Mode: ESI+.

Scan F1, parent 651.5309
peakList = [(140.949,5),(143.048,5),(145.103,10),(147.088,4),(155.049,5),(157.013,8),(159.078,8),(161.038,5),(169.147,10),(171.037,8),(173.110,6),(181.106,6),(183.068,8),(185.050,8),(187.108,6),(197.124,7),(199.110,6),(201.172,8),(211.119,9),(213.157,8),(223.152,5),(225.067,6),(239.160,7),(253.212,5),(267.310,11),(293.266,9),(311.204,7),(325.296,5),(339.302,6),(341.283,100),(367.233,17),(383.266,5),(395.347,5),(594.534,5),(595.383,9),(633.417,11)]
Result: Ion C43H71O4+, likely [M+H-H2O]+ of C43H72O5; structure open. Likely class: Glycerolipids. This scan alone may not settle the call. Estimated probability 0.88. Eluted at 2524 s.

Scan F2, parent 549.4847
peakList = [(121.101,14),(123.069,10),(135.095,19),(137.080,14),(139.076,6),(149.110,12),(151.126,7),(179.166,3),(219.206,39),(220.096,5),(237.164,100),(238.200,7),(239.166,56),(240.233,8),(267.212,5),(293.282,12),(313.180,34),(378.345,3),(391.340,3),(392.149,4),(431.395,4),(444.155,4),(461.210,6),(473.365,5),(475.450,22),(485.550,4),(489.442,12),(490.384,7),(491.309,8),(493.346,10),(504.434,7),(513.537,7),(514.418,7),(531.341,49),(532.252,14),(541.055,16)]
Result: Peaks explained: 475.450 C32H59O2+, 293.282 C20H37O+, 237.164 C18H21+, 137.080 C5H13O4+, 121.101 C9H13+. Ion formula probably C35H65O4+. Eluted at 2531 s.

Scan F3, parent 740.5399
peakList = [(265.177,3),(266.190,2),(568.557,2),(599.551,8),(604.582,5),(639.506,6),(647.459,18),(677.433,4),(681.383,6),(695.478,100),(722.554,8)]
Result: Ion formula probably C38H79NO10P+. Another ion of the same compound would help confirm this. Eluted at 2541 s.

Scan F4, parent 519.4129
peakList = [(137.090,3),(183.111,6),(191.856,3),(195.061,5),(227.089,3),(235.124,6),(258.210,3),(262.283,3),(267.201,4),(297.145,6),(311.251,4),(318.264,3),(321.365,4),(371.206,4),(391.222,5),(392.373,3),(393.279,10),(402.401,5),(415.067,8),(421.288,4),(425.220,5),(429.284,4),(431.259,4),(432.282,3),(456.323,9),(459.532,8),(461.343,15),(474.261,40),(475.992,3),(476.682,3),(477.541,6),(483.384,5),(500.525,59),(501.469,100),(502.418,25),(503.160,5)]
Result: Ion formula probably C31H55N2O4+. Another ion of the same compound would help confirm this. Much of the strong signal is not assigned to this ion. Eluted at 2542 s.

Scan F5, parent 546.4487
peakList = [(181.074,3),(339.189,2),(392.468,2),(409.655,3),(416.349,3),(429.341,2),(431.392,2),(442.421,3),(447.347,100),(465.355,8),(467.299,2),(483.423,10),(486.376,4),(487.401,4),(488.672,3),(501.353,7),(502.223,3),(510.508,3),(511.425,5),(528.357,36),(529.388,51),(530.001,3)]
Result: Ion formula probably C34H60NO4+. Estimated probability 0.64. Eluted at 2544 s.

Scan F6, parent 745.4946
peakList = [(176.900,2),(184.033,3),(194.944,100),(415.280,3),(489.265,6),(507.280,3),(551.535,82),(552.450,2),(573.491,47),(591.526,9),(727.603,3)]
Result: Ion formula probably C38H75NaO10P+. Likely class: Glycerophospholipids. This scan alone may not settle the call. Estimated probability 0.69. Eluted at 2545 s.

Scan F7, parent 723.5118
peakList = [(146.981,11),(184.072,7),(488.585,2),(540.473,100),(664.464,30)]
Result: Ion formula probably C38H76O10P+. Another ion of the same compound would help confirm this. Estimated probability 0.63. Eluted at 2548 s.

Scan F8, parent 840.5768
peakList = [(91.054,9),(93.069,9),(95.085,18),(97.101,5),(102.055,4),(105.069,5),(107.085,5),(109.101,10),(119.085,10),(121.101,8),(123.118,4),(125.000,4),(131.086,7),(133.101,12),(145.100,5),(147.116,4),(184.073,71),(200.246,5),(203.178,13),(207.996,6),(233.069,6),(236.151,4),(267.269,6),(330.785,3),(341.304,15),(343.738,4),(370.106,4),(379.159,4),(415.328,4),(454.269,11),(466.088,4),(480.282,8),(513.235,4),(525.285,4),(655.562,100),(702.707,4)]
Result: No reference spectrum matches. No confident formula. Fragments with one fitting formula: 133.101 C10H13+, 119.085 C9H11+, 95.085 C7H11+. Eluted at 2551 s.

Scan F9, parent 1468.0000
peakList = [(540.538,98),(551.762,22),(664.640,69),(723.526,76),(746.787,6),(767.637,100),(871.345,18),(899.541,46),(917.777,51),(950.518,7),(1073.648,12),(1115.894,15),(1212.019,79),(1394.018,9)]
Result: Ion formula probably C76H150NaO20P2+. Another ion of the same compound would help confirm this. Much of the strong signal is not assigned to this ion. Eluted at 2566 s.

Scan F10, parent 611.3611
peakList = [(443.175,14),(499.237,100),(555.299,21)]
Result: Assigned ions: 555.299 C36H44O3P+, 499.237 C32H36O3P+, 443.175 C28H28O3P+. Ion formula probably C40H52O3P+. Estimated probability 0.66. Eluted at 2567 s.
Chance of each structure for C40H51O3P [M+H]+: 0.10 CC(C)(C)c1ccc(OP(Oc2ccc(-c3ccccc3)cc2)Oc2ccc(C(C)(C)C)cc2C(C)(C)C)c(C(C)(C)C)c1 (in silico); 0.90 other

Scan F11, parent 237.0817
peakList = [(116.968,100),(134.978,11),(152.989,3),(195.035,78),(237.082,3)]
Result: Likely calcium adduct ion: CaC8H21O3S+. Estimated probability 0.93. Eluted at 2576 s.

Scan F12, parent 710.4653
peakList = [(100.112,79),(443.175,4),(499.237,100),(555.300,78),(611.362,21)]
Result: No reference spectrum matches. Tentative formulas, best first: C35H68NO13+ 0.57. Assuming C35H68NO13+: main product ions: 611.362 C29H55O13+, 555.300 C25H47O13+, 499.237 C21H39O13+. Eluted at 2578 s.

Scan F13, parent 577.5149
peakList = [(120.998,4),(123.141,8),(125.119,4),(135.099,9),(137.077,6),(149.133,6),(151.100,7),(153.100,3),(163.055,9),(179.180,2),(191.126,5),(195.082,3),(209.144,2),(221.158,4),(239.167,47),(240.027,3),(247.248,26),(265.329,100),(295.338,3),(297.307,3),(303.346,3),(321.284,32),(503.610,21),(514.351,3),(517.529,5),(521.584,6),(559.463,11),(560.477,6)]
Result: Ion formula C37H69O4+; adduct and structure open. This scan alone may not settle the call. Much of the strong signal is not assigned to this ion. Eluted at 2584 s.

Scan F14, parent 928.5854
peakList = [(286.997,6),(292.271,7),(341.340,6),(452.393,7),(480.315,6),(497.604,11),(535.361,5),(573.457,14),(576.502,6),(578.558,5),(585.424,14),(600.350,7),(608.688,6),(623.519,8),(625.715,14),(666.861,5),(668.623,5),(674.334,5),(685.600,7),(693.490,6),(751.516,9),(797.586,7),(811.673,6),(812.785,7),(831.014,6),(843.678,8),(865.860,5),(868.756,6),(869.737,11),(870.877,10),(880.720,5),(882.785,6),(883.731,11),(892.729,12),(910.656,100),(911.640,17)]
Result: Fragment formulas: 600.350 C27H55NO11P+, 585.424 C33H62O6P+. Ion formula probably C49H87NO13P+. Much of the strong signal is not assigned to this ion. Eluted at 2589 s.

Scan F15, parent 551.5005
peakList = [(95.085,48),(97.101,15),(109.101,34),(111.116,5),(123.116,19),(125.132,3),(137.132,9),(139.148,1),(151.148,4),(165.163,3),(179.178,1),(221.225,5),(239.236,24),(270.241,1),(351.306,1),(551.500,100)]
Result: Fragments: 109.101 C8H13+, 95.085 C7H11+. Ion formula C35H67O4+; adduct and structure open. Likely class: Glycerolipids. Estimated probability 1.00. Eluted at 2595 s.

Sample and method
Sample origin: Mus musculus
Acquired on: LTQ Orbitrap Velos
Preparation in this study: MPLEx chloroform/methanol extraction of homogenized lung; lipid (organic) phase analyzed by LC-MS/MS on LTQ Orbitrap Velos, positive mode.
Sample: method: lipidomics LC-MS/MS positive mode, LTQ Orbitrap Velos; material: lung; time: 4 days
Project: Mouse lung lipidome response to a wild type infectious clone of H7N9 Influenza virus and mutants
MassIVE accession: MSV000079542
